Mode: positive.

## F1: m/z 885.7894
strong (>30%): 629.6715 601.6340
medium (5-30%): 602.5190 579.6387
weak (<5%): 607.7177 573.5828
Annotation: Ion formula C55H106NaO6+; adduct and structure open. This scan alone may not settle the call. RT = 1766 s

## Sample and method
Organism or sample type: Homo sapiens
Instrument: LTQ Velos ETD
Study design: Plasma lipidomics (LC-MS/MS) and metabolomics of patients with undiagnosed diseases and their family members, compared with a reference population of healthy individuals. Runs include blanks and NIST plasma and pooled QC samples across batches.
Method: LC-MS/MS lipidomics, positive mode
Material: blood plasma
Data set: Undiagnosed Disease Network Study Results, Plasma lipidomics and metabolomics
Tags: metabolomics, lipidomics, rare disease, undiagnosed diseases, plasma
